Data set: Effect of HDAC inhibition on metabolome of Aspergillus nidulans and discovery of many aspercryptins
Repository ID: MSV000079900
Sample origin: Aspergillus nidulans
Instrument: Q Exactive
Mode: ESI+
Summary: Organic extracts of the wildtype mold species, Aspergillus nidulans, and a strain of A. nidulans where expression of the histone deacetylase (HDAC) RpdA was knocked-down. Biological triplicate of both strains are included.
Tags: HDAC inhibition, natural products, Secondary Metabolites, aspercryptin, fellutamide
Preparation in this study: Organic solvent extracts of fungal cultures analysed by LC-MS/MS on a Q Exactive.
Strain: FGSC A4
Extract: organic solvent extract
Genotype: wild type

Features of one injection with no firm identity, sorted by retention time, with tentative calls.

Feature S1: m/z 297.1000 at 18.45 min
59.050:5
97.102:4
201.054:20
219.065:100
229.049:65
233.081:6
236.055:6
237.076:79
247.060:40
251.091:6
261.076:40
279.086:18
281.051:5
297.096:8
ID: Candidate ion formulas, none certain: C12H14FN4O4+, score 0.22. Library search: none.

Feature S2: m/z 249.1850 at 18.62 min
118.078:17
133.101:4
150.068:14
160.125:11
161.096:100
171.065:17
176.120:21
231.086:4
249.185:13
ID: C16H25O2+; most likely C16H24O2 as [M+H]+. No structure assigned. Estimated probability 0.76.
Peak formulas, by exact mass: 249.185 C16H25O2+ precursor | 176.120 C12H16O+• | 161.096 C11H13O+ (loss of C5H12O) | 160.125 C12H16+• | 150.068 C9H10O2+• | 133.101 C10H13+ | 118.078 C9H10+•

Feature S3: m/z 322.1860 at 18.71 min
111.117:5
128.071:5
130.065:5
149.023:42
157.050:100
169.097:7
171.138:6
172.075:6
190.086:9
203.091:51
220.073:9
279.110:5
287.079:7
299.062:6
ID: C14H28NO7+; most likely C14H24O7 as [M+NH4]+. No structure assigned. Estimated probability 0.88.
Chance of each structure for C14H24O7 [M+NH4]+: 13% CCCCOC(=O)CC(O)(CC(=O)OCC)C(=O)OCC | 7% triethyl 2-ethoxypropane-1,2,3-tricarboxylate, CCOC(=O)CC(CC(=O)OCC)(OCC)C(=O)OCC | 5% diethyl 2-(diethoxymethyl)-3-formylbutanedioate, CCOC(=O)C(C=O)C(C(=O)OCC)C(OCC)OCC | 75% something else
Peak formulas, by exact mass: 203.091 C9H15O5+ | 190.086 C11H12NO2+ | 172.075 C11H10NO+ | 171.138 C10H19O2+ | 157.050 C7H9O4+ | 149.023 C8H5O3+ | 111.117 C8H15+

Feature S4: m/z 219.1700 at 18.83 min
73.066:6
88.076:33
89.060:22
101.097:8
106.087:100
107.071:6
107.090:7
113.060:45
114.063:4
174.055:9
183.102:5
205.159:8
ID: Candidate ion formulas, none certain: C10H23N2O3+, score 0.53. Under C10H23N2O3+: assigned ions: 113.060 C6H9O2+, 107.071 C4H11O3+, 106.087 C4H12NO2+, 101.097 C6H13O+, 89.060 C4H9O2+, 88.076 C4H10NO+, 73.066 C4H9O+. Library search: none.

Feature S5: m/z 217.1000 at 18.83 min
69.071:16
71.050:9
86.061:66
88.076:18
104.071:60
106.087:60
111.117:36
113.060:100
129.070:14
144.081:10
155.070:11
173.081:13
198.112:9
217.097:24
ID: Fragments with one fitting formula: 129.070 C10H9+, 113.060 C6H9O2+, 111.117 C8H15+, 106.087 C4H12NO2+, 104.071 C4H10NO2+, 88.076 C4H10NO+, 86.061 C4H8NO+, 71.050 C4H7O+, 69.071 C5H9+. Candidate ion formulas, none certain: C9H17N2O2S+, score 0.21. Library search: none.

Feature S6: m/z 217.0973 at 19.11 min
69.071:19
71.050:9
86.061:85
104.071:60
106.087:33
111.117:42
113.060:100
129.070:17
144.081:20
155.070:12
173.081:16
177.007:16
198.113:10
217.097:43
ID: Tentative composition C12H13N2O2+. Estimated probability 0.72.
Peak formulas, by exact mass: 217.097 C12H13N2O2+ precursor | 144.081 C10H10N+ (loss of C2H3NO2) | 129.070 C10H9+ (loss of C2H4N2O2) | 113.060 C6H9O2+ | 86.061 C4H8NO+ | 71.050 C4H7O+ | 69.071 C5H9+

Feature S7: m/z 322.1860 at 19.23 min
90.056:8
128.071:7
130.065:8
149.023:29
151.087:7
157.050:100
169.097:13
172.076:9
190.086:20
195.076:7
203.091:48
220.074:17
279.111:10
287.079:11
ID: C14H28NO7+; most likely C14H24O7 as [M+NH4]+. No structure assigned. Estimated probability 0.85.
Chance of each structure for C14H24O7 [M+NH4]+: 13% CCCCOC(=O)CC(O)(CC(=O)OCC)C(=O)OCC | 7% triethyl 2-ethoxypropane-1,2,3-tricarboxylate, CCOC(=O)CC(CC(=O)OCC)(OCC)C(=O)OCC | 5% diethyl 2-(diethoxymethyl)-3-formylbutanedioate, CCOC(=O)C(C=O)C(C(=O)OCC)C(OCC)OCC | 75% something else
Peak formulas, by exact mass: 203.091 C9H15O5+ | 190.086 C11H12NO2+ | 172.076 C11H10NO+ | 157.050 C7H9O4+ | 149.023 C8H5O3+

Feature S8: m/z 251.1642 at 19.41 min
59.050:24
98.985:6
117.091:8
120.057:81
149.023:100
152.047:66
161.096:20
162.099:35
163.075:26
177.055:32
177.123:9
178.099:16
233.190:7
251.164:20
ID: C15H23O3+; most likely C15H22O3 as [M+H]+. No structure assigned. Likely class: Benzene and substituted derivatives. Estimated probability 0.89.
Peak formulas, by exact mass: 251.164 C15H23O3+ precursor | 178.099 C11H14O2+• | 163.075 C10H11O2+ (loss of C5H12O) | 161.096 C11H13O+ (loss of C4H10O2) | 152.047 C8H8O3+• | 120.057 C8H8O+• | 117.091 C6H13O2+ | 59.050 C3H7O+

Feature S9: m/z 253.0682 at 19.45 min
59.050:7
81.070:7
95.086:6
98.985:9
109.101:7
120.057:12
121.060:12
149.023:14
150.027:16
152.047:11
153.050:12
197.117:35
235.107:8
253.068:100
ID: Ion formula C10H14NaO6+; adduct and structure open. This ion alone may not settle the call.

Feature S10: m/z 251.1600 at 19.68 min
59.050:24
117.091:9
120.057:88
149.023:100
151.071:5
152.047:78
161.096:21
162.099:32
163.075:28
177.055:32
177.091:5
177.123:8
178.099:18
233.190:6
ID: Tentative composition C10H23N2O5+. The call may need more than this one scan. Some main peaks are unassigned, so the spectrum may be mixed.

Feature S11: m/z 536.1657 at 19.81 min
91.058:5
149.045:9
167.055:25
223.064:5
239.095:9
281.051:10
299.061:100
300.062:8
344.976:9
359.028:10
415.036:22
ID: Reads as siloxane background ion. Estimated probability 0.95.

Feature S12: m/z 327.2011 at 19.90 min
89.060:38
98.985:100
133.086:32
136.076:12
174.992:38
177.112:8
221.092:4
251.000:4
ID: Ion formula C14H31O8+; adduct and structure open. Some main peaks are unassigned, so the spectrum may be mixed.

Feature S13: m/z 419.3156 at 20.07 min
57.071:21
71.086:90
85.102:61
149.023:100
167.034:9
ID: C26H43O4+; most likely C26H42O4 as [M+H]+. No structure assigned. Likely class: Benzene and substituted derivatives. Estimated probability 0.99.
Chance of each structure for C26H42O4 [M+H]+: 30% Diisononyl phthalate, CC(C)CCCCCCOC(=O)c1ccccc1C(=O)OCCCCCCC(C)C | 5% Bis(3,5,5-trimethylhexyl) phthalate, CC(CCOC(=O)c1ccccc1C(=O)OCCC(C)CC(C)(C)C)CC(C)(C)C | 3% bis(2,4-dimethylheptyl) benzene-1,2-dicarboxylate, CCCC(C)CC(C)COC(=O)c1ccccc1C(=O)OCC(C)CC(C)CCC | 62% something else
Peak formulas, by exact mass: 167.034 C8H7O4+ | 149.023 C8H5O3+ | 85.102 C6H13+ | 71.086 C5H11+ | 57.071 C4H9+

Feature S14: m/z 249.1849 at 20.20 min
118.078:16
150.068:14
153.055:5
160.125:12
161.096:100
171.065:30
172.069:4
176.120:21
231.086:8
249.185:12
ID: C16H25O2+; most likely C16H24O2 as [M+H]+. No structure assigned. Estimated probability 0.75.
Peak formulas, by exact mass: 249.185 C16H25O2+ precursor | 176.120 C12H16O+• | 161.096 C11H13O+ (loss of C5H12O) | 160.125 C12H16+• | 150.068 C9H10O2+• | 118.078 C9H10+•

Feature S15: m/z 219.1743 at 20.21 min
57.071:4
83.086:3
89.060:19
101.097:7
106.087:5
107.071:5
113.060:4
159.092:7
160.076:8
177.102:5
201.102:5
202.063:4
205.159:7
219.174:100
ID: Tentative composition C15H23O+.

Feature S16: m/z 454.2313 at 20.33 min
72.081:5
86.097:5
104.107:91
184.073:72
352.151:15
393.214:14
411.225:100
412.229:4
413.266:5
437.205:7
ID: Losses from the precursor: HNCO to 411.225. Fragments with one fitting formula: 104.107 C5H14NO+, 72.081 C4H10N+. Often a marker: 104.107 (choline); isomers are possible. Candidate ion formulas, none certain: C23H33N3NaO5+, score 0.14. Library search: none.

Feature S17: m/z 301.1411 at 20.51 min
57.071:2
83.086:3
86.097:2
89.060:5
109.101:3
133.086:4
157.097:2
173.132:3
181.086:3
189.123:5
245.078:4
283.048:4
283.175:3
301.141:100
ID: Losses from the precursor: C4H8 to 245.078. Fragments with one fitting formula: 173.132 C13H17+, 109.101 C8H13+, 89.060 C4H9O2+, 86.097 C5H12N+, 83.086 C6H11+, 57.071 C4H9+. Often a marker: 89.060 (polyethylene glycol unit), 86.097 (leucine or isoleucine immonium); isomers are possible. No confident formula. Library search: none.

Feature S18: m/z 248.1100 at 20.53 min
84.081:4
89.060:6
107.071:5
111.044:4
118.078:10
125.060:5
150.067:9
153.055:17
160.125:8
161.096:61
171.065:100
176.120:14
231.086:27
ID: Tentative composition C10H18NO6+. Estimated probability 0.86.
Peak formulas, by exact mass: 231.086 C10H15O6+ (loss of NH3) | 171.065 C8H11O4+ (loss of C2H7NO2) | 153.055 C8H9O3+ (loss of C2H9NO3) | 125.060 C7H9O2+ | 118.078 C9H10+• | 111.044 C6H7O2+ | 107.071 C4H11O3+ | 89.060 C4H9O2+

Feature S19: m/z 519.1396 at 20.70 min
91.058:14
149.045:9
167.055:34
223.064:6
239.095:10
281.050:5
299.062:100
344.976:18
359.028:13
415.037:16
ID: Reads as siloxane background ion. Estimated probability 0.95.

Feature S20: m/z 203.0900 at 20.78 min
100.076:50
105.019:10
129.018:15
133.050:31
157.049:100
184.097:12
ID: Losses from the precursor: C2H6O to 157.049. Fragments with one fitting formula: 105.019 C3H5O4+, 100.076 C5H10NO+. No confident formula. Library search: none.

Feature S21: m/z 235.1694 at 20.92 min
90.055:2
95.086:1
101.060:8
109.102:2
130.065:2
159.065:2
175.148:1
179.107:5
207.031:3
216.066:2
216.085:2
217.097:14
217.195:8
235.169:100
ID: C15H23O2+; most likely C15H22O2 as [M+H]+. No structure assigned.

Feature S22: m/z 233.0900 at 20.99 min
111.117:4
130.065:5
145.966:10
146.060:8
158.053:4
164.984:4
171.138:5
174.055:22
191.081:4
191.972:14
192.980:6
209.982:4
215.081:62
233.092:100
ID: No confident formula. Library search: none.

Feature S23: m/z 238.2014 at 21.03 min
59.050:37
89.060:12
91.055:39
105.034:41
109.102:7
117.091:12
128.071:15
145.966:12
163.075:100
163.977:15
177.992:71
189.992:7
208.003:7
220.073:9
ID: Tentative composition C11H28NO4+. The call may need more than this one scan. Some main peaks are unassigned, so the spectrum may be mixed.

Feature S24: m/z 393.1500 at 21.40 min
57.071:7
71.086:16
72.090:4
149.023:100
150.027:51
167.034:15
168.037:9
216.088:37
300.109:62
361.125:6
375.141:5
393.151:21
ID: [M+H]+ of C16H20N6O6; best candidate, uncertain: COC(=O)NC(C(=O)OC)C(O)Cc1c(C)nc2n(C)c3nc[nH]c3c(=O)n12. Estimated probability 0.62.
Chance of each structure for C16H20N6O6 [M+H]+: 62% COC(=O)NC(C(=O)OC)C(O)Cc1c(C)nc2n(C)c3nc[nH]c3c(=O)n12 | 38% something else
Peak formulas, by exact mass: 393.151 C16H21N6O6+ precursor | 375.141 C16H19N6O5+ (loss of H2O) | 361.125 C15H17N6O5+ (loss of CH4O) | 300.109 C14H14N5O3+ (loss of C2H7NO3) | 167.034 C8H7O4+ | 149.023 C8H5O3+ | 71.086 C5H11+ | 57.071 C4H9+

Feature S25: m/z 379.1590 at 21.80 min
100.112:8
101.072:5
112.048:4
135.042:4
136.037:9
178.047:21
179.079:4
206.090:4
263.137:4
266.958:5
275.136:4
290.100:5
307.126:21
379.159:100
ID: Fragments with one fitting formula: 101.072 C4H9N2O+, 100.112 C6H14N+. No confident formula. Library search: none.

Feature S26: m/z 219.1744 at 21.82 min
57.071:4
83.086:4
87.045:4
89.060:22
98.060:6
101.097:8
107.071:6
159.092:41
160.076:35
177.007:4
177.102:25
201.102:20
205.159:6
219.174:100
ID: Tentative composition C15H23O+. Some main peaks are unassigned, so the spectrum may be mixed.

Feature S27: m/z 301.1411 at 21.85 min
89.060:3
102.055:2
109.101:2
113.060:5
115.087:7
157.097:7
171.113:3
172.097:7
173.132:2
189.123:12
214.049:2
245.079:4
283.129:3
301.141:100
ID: Tentative composition C16H22NaO4+. This scan alone may not settle the call.

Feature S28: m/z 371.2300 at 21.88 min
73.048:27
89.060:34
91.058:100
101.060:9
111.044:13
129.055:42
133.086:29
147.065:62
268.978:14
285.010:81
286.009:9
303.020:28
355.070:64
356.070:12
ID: Reads as siloxane background ion. Estimated probability 0.95.

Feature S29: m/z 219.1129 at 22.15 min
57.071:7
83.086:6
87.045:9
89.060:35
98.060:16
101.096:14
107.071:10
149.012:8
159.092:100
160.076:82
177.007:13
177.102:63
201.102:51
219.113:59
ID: [M+H]+ of C12H14N2O2; a weak lead is N-Acetylserotonin, CC(=O)NCCc1c[nH]c2ccc(O)cc12 or something close to it. Estimated probability 0.69.
Chance of each structure for C12H14N2O2 [M+H]+: 29% N-Acetylserotonin, CC(=O)NCCc1c[nH]c2ccc(O)cc12 | 71% something else
Peak formulas, by exact mass: 219.113 C12H15N2O2+ precursor | 201.102 C12H13N2O+ (loss of H2O) | 177.102 C10H13N2O+ (loss of C2H2O) | 160.076 C10H10NO+ (loss of C2H5NO) | 159.092 C10H11N2+ (loss of C2H4O2) | 98.060 C5H8NO+ | 87.045 C4H7O2+ | 83.086 C6H11+ | 57.071 C4H9+
